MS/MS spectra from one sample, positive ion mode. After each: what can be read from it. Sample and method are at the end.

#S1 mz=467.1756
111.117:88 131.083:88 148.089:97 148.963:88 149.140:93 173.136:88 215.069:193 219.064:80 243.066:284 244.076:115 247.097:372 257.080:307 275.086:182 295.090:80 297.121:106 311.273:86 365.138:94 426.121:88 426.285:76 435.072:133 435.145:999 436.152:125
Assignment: Neutral losses: CH4O to 435.145. Fragments with one fitting formula: 149.140 C5H17N4O+, 111.117 C8H15+. No formula scored well. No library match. RT = 11.3 min

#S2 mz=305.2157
79.019:42[C5H3O+] 85.102:58[C6H13+] 95.084:77 107.051:75[C7H7O+] 123.041:61 131.050:141[C9H7O+] 135.044:999[C8H7O2+] 145.065:81[C10H9O+] 151.041:145 161.057:229 163.079:59 165.054:176[C9H9O3+] 169.158:137[C11H21O+] 173.095:43 183.172:40 189.093:51[C12H13O2+] 287.193:58
Assignment: Likely formula C19H28O3 ([M+H]+, ion C19H29O3+). Likely class: Benzodioxoles. RT = 11.8 min.
Candidates for C19H28O3 [M+H]+, with the chance of each: CCCCCCCCCCC(=O)Cc1ccc2c(c1)OCO2 (in silico), p=0.11 | 1-(1,3-benzodioxol-5-yl)dodecan-3-one, CCCCCCCCCC(=O)CCc1ccc2c(c1)OCO2, p=0.06 | 5-(3-decyloxiran-2-yl)-1,3-benzodioxole, CCCCCCCCCCC1OC1c1ccc2c(c1)OCO2 (in silico), p=0.05 | 2-Dodecanone, 12-(1,3-benzodioxol-5-yl)-, CC(=O)CCCCCCCCCCc1ccc2c(c1)OCO2, p=0.04 | none of these, p=0.74

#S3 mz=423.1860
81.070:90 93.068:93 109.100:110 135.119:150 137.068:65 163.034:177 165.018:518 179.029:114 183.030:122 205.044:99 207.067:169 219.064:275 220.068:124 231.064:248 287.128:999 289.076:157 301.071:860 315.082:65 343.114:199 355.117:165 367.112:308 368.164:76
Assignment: Fragments with one fitting formula: 81.070 C6H9+. No formula scored well. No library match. RT = 11.8 min

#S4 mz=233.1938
107.049:211[C7H7O+] 135.081:999[C9H11O+ (C7H14 lost)] 136.083:55 149.097:149[C10H13O+ (C6H12 lost)] 163.112:974[C11H15O+ (C5H10 lost)] 177.127:140[C12H17O+ (C4H8 lost)] 233.191:302[C16H25O+ (precursor)]
Assignment: Likely formula C16H24O ([M+H]+, ion C16H25O+). RT = 11.2 min

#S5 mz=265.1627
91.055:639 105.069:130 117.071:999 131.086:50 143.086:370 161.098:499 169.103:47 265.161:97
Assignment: Fragments with one fitting formula: 117.071 C9H9+, 91.055 C7H7+. Possible markers: 91.055 (benzyl or tropylium). No formula scored well. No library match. RT = 11.3 min

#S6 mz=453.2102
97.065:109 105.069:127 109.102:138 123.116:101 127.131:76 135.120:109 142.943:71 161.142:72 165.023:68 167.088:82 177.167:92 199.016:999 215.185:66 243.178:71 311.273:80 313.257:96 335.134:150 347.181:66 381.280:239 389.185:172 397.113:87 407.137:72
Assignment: Fragments with one fitting formula: 109.102 C8H13+. No formula scored well. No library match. RT = 11.5 min

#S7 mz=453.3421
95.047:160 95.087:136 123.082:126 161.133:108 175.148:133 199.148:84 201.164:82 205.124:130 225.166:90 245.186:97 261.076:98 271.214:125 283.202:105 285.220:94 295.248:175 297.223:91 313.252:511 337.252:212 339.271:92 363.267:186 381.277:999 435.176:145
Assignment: Fragments with one fitting formula: 161.133 C12H17+. No formula scored well. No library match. RT = 11.2 min

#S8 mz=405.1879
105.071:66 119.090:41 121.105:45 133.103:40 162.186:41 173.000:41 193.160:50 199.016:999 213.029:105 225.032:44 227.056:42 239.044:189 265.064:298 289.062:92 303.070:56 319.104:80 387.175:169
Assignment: Neutral losses: H2O to 387.175. Fragments with one fitting formula: 105.071 C8H9+. No formula scored well. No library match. RT = 11.3 min

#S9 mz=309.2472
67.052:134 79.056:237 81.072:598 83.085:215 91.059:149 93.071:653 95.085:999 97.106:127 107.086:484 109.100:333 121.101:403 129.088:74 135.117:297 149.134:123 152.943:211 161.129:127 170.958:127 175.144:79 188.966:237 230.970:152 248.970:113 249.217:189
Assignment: Fragments with one fitting formula: 107.086 C8H11+, 95.085 C7H11+, 93.071 C7H9+, 83.085 C6H11+. No formula scored well. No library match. RT = 11.7 min

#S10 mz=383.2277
105.073:41 107.086:53[C8H11+] 109.101:43[C8H13+] 121.098:49 133.101:187[C10H13+] 135.116:111[C10H15+] 147.117:131[C11H15+] 161.133:83[C12H17+] 163.039:999[C9H7O3+] 203.180:359[C15H23+] 365.210:91[C24H29O3+ (H2O lost)]
Assignment: Likely C=C1CCC2C(C)(C)C(O)CCC2(C)C1COc1ccc2ccc(=O)oc2c1 or a close isomer (C24H30O4, [M+H]+). RT = 11.7 min.
Candidates for C24H30O4 [M+H]+, with the chance of each: C=C1CCC2C(C)(C)C(O)CCC2(C)C1COc1ccc2ccc(=O)oc2c1, p=0.30 | Farnesiferol B, C=C1CCC(O)C(C)(C)C1CCC(C)=CCOc1ccc2ccc(=O)oc2c1, p=0.15 | C=C1CC(C)(C)C2CC(O)CCC2(C)C1COc1ccc2ccc(=O)oc2c1, p=0.07 | CC1=CC2C(C)(C)CC(O)CC2(C)CC1COc1ccc2ccc(=O)oc2c1, p=0.04 | CC1=CCC2C(CCC(O)C2(C)C)C1(C)COc1ccc2ccc(=O)oc2c1, p=0.04 | none of these, p=0.40

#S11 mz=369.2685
67.056:108 79.056:283[C6H7+] 81.070:540[C6H9+] 91.054:123[C7H7+] 93.071:803[C7H9+] 95.086:999[C7H11+] 105.070:235[C8H9+] 107.084:439 109.102:608[C8H13+] 109.123:148 119.084:116 121.102:687[C9H13+] 123.116:255[C9H15+] 135.117:699[C10H15+] 147.114:120 149.134:507[C11H17+] 161.135:145 231.211:293[C17H27+] 249.223:316[C17H29O+] 267.229:117 291.231:478[C19H31O2+ (C2H6O3 lost)] 309.244:135[C19H33O3+ (C2H4O2 lost)]
Assignment: Likely formula C21H36O5 ([M+H]+, ion C21H37O5+). RT = 11.8 min.
Candidates for C21H36O5 [M+H]+, with the chance of each: 1,4r-diacetoxy-2r-hydroxy-n-heptadec-16-yne, C#CCCCCCCCCCCCC(CC(O)COC(C)=O)OC(C)=O, p=0.14 | none of these, p=0.86

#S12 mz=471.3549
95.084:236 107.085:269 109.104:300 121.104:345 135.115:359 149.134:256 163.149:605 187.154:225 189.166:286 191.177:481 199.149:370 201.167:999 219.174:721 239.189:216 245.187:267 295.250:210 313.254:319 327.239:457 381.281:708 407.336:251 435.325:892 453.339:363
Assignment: Neutral losses: CH2O2 + H2O to 407.336. Fragments with one fitting formula: 163.149 C12H19+. No formula scored well. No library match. RT = 11.3 min

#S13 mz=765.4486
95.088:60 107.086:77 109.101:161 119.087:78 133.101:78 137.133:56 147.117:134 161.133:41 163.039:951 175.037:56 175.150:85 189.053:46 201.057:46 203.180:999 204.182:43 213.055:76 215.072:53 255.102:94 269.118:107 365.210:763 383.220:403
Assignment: Fragments with one fitting formula: 147.117 C11H15+, 137.133 C10H17+, 109.101 C8H13+, 107.086 C8H11+. No formula scored well. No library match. RT = 11.6 min

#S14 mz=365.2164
95.085:112[C7H11+] 107.085:94[C8H11+] 109.102:183[C8H13+] 119.085:80[C9H11+] 121.102:70[C9H13+] 133.103:182 135.119:65 147.118:171[C11H15+] 161.132:74[C12H17+] 163.039:999[C9H7O3+] 175.039:141[C10H7O3+] 175.149:60[C13H19+] 189.055:70[C11H9O3+] 199.039:63[C12H7O3+] 201.056:193[C12H9O3+] 203.181:539[C15H23+] 213.056:111[C13H9O3+] 215.069:130[C13H11O3+] 255.100:61[C16H15O3+] 269.117:52[C17H17O3+ (C7H12 lost)] 295.132:60[C19H19O3+ (C5H10 lost)] 309.148:56[C20H21O3+ (C4H8 lost)]
Assignment: Ion formula probably C24H29O3+. RT = 11.5 min

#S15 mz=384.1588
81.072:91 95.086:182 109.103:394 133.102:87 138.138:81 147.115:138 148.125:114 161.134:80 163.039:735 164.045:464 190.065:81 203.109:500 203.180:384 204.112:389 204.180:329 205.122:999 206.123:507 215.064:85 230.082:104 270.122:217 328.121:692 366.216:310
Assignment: Fragments with one fitting formula: 133.102 C10H13+, 95.086 C7H11+. No formula scored well. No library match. RT = 11.6 min

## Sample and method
Acquired on: Maxis II HD Bruker q-TOF
Preparation in this study: Natural product library plate 15 injected at 5 or 10 uL; Bruker Maxis II HD q-TOF, data-dependent MS/MS with varied filtering windows.
Run details: material: NIH natural products library plate 15; method: filtering window 1 Da
Project: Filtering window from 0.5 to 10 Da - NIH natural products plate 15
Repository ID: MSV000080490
